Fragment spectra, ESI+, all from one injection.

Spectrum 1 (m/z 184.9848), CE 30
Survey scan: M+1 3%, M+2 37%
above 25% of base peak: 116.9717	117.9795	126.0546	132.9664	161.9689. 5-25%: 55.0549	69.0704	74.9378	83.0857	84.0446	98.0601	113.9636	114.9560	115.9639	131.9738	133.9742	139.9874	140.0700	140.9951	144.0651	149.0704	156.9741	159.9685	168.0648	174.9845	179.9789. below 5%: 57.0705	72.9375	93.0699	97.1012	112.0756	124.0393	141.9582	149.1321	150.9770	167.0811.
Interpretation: Likely inorganic or metal-containing ion. A better scan would help confirm this. RT 1.0 min.

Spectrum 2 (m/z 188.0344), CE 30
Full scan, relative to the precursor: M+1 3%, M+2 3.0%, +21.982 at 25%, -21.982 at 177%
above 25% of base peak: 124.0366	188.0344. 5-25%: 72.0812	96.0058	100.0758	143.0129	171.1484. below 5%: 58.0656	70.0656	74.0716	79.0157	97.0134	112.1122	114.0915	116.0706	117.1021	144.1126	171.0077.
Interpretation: [M+Na]+ of C5H11NO3S, probably Methionine sulfoxide, C[S+]([O-])CCC(N)C(=O)O. RT 1.4 min.
Structure candidates for C5H11NO3S [M+Na]+, most likely first: Methionine sulfoxide, C[S+]([O-])CCC(N)C(=O)O (0.83); something else (0.17)
Peak assignments: m/z 188.0344 precursor; m/z 171.0077 C5H8NaO3S+ (NH3 lost); m/z 143.0129 C4H8NaO2S+ (CH3NO lost); m/z 124.0366 C4H7NNaO2+ (CH4OS lost); m/z 116.0706 C5H10NO2+ (HNaOS lost); m/z 100.0758 C5H10NO+ (HNaO2S lost); m/z 96.0058 C2H3NNaO2+ (C3H8OS lost); m/z 72.0812 C4H10N+; m/z 70.0656 C4H8N+

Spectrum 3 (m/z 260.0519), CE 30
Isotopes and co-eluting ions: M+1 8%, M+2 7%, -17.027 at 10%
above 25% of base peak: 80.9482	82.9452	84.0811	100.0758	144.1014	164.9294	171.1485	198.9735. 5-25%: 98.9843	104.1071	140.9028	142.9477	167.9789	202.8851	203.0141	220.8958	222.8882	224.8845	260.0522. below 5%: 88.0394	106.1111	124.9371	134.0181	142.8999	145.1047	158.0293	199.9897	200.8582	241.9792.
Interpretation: Best ion formula, uncertain: C11H11NNaO5+. This ion alone may not settle the call. Much of the strong signal is not assigned to this ion. RT 1.4 min.

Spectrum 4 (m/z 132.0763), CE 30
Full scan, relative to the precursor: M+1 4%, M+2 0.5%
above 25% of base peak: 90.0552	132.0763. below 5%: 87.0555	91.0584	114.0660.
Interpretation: [M+H]+ of C4H9N3O2, probably Creatine, CN(CC(=O)O)C(=N)N. Likely class: Carboxylic acids and derivatives. RT 1.4 min.
Structure candidates for C4H9N3O2 [M+H]+, most likely first: Creatine, CN(CC(=O)O)C(=N)N (0.86); something else (0.14)
Peak assignments: m/z 132.0763 precursor; m/z 90.0552 C3H8NO2+ (CH2N2 lost)

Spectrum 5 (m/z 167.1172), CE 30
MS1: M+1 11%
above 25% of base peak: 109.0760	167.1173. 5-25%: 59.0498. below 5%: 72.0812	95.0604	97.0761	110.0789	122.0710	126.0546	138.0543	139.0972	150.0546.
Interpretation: Ion C9H15N2O+, likely [M+H]+ of C9H14N2O; structure open. RT 1.4 min.
Structure candidates for C9H14N2O [M+H]+, most likely first: CCC(C)c1nccnc1OC (0.32); CCC(O)c1ncc(C)nc1C (in silico) (0.03); CCC(O)c1nc(C)cnc1C (in silico) (0.03); something else (0.62)
Peak assignments: m/z 167.1173 precursor; m/z 109.0760 C6H9N2+ (C3H6O lost); m/z 95.0604 C5H7N2+ (C4H8O lost); m/z 59.0498 C3H7O+

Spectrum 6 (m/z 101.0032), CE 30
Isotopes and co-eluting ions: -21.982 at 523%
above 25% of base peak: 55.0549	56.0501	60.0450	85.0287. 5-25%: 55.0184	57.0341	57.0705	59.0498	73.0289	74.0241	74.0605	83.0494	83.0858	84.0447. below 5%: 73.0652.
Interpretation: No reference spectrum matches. No formula scored well. RT 1.5 min.

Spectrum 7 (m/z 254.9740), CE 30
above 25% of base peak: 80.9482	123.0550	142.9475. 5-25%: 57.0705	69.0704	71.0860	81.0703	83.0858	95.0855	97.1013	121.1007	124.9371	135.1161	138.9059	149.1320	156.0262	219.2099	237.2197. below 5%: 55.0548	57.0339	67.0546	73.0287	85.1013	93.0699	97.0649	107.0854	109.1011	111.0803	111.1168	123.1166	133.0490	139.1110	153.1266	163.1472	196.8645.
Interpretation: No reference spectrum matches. No formula scored well. The spectrum may be mixed. RT 1.8 min.

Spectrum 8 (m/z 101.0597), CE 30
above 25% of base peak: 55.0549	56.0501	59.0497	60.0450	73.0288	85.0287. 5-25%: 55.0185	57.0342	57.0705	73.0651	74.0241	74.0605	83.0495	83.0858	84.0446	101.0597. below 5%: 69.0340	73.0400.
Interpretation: Best ion formula, uncertain: C5H9O2+. The spectrum may be mixed. RT 2.0 min.
Peak assignments: m/z 101.0597 precursor; m/z 85.0287 C4H5O2+ (CH4 lost); m/z 83.0495 C5H7O+ (H2O lost); m/z 73.0651 C4H9O+ (CO lost); m/z 73.0288 C3H5O2+ (C2H4 lost); m/z 59.0497 C3H7O+ (C2H2O lost); m/z 57.0705 C4H9+ (CO2 lost); m/z 57.0342 C3H5O+ (C2H4O lost); m/z 55.0549 C4H7+ (CH2O2 lost); m/z 55.0185 C3H3O+ (C2H6O lost)

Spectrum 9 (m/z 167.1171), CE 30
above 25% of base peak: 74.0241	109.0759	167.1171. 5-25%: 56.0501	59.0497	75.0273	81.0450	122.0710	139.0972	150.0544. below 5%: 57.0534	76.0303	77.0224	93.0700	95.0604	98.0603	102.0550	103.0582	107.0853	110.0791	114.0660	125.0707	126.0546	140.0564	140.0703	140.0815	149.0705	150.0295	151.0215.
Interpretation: Best ion formula, uncertain: C9H15N2O+. The spectrum may be mixed. RT 2.1 min.

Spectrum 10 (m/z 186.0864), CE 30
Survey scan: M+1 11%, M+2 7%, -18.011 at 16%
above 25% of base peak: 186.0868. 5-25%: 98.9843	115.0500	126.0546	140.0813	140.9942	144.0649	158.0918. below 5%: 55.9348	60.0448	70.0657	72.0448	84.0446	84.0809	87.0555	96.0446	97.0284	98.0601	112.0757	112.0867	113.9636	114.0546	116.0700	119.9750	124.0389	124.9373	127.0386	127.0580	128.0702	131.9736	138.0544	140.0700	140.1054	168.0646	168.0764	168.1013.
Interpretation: Best ion formula, uncertain: C7H12N3O3+. RT 2.1 min.
Peak assignments: m/z 186.0868 precursor; m/z 168.0764 C7H10N3O2+ (H2O lost); m/z 158.0918 C6H12N3O2+ (CO lost); m/z 144.0649 C6H10NO3+ (CH2N2 lost); m/z 140.0813 C6H10N3O+ (CH2O2 lost); m/z 128.0702 C6H10NO2+ (CH2N2O lost); m/z 127.0386 C6H7O3+ (CH5N3 lost); m/z 126.0546 C6H8NO2+ (CH4N2O lost); m/z 124.0389 C6H6NO2+ (CH6N2O lost); m/z 116.0700 C5H10NO2+ (C2H2N2O lost); m/z 115.0500 C4H7N2O2+ (C3H5NO lost); m/z 114.0546 C5H8NO2+ (C2H4N2O lost); m/z 112.0867 C5H10N3+ (C2H2O3 lost); m/z 112.0757 C6H10NO+ (CH2N2O2 lost); m/z 98.0601 C5H8NO+ (C2H4N2O2 lost); m/z 97.0284 C5H5O2+ (C2H7N3O lost); m/z 96.0446 C5H6NO+ (C2H6N2O2 lost); m/z 87.0555 C3H7N2O+ (C4H5NO2 lost); m/z 84.0809 C5H10N+; m/z 84.0446 C4H6NO+; m/z 72.0448 C3H6NO+; m/z 70.0657 C4H8N+; m/z 60.0448 C2H6NO+

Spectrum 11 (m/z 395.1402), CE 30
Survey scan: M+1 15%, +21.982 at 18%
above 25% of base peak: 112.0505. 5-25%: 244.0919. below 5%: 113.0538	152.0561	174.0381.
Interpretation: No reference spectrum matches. Candidate ion formulas, none certain: C14H19N8O6+ (score 0.09, explains 80%). Low-mass fragments fit 112.0505 C4H6N3O+. RT 2.2 min.

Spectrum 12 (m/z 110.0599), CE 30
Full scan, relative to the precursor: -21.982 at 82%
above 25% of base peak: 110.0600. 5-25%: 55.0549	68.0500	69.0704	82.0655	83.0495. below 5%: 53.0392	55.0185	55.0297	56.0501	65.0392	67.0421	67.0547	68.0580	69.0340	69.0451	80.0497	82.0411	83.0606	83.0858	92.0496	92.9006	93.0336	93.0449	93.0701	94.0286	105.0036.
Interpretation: Ion C6H8NO+, likely [M+H]+ of C6H7NO; structure open. RT 2.2 min.
Peak assignments: m/z 110.0600 precursor; m/z 94.0286 C5H4NO+ (CH4 lost); m/z 92.0496 C6H6N+ (H2O lost); m/z 83.0495 C5H7O+ (HCN lost); m/z 82.0655 C5H8N+ (CO lost); m/z 69.0340 C4H5O+ (C2H3N lost); m/z 68.0500 C4H6N+ (C2H2O lost); m/z 67.0547 C5H7+ (HNCO lost); m/z 65.0392 C5H5+ (CH3NO lost); m/z 55.0549 C4H7+ (C2HNO lost); m/z 55.0185 C3H3O+ (C3H5N lost)

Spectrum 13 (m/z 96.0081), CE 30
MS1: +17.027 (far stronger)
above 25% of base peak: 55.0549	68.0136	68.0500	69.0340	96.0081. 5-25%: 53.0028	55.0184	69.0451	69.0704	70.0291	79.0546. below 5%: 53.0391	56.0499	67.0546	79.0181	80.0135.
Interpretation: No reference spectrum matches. No formula scored well. Precursor loses CO to 68.0136, HNCO to 53.0028. Low-mass fragments fit 68.0136 C3H2NO+. RT 2.3 min.

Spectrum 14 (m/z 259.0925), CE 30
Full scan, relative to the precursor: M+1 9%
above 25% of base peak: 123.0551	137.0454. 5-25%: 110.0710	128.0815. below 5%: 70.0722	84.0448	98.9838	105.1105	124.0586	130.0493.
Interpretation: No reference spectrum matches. Candidate ion formulas, none certain: C11H11N6O2+ (score 0.31, explains 65%). Low-mass fragments fit 137.0454 C5H5N4O+, 128.0815 C5H10N3O+, 123.0551 C6H7N2O+, 110.0710 C5H8N3+. RT 2.7 min.

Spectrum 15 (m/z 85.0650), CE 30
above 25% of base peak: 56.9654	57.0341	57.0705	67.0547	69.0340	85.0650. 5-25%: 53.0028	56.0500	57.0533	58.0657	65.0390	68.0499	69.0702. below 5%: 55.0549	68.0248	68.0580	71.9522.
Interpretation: Best ion formula, uncertain: C5H9O+. The spectrum may be mixed. RT 2.9 min.
Structure candidates for C5H8O [M+H]+, most likely first: Ethyl vinyl ketone, C=CC(=O)CC (0.17); 2,3-dimethylcyclopropan-1-one, CC1C(=O)C1C (0.09); 4-Penten-2-one, C=CCC(C)=O (0.06); [(1S,3R)-2-bicyclo[1.1.0]butanyl]methanol, OCC1C2CC12 (0.06); 5-methyl-2,3-dihydrofuran, CC1=CCCO1 (0.04); something else (0.58)
Peak assignments: m/z 85.0650 precursor; m/z 69.0340 C4H5O+ (CH4 lost); m/z 67.0547 C5H7+ (H2O lost); m/z 57.0705 C4H9+ (CO lost); m/z 57.0341 C3H5O+ (C2H4 lost)

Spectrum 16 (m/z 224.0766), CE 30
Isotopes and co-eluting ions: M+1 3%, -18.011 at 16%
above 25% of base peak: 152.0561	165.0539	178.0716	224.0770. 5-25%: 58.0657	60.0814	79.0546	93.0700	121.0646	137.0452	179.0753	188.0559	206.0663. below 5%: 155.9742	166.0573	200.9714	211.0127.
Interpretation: Best ion formula, uncertain: C8H10N5O3+. RT 3.0 min.
Structure candidates for C8H9N5O3 [M+H]+, most likely first: CC(O)C(=O)Nc1nc2nc[nH]c2c(=O)[nH]1 (in silico) (0.13); something else (0.87)
Peak assignments: m/z 224.0770 precursor; m/z 206.0663 C8H8N5O2+ (H2O lost); m/z 188.0559 C8H6N5O+ (2 H2O lost); m/z 178.0716 C7H8N5O+ (CH2O2 lost); m/z 165.0539 C7H7N3O2+•; m/z 152.0561 C5H6N5O+ (C3H4O2 lost); m/z 137.0452 C5H5N4O+ (C3H5NO2 lost)

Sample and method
Sample origin: Homo sapiens
Method: positive mode, HSS T3 reversed phase
Material: colorectal cancer cells
Treatment: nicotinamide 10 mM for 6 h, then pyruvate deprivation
Time: 72 h pyruvate deprivation
Strain: RKO
Sample metadata: genotype: wild-type
Project: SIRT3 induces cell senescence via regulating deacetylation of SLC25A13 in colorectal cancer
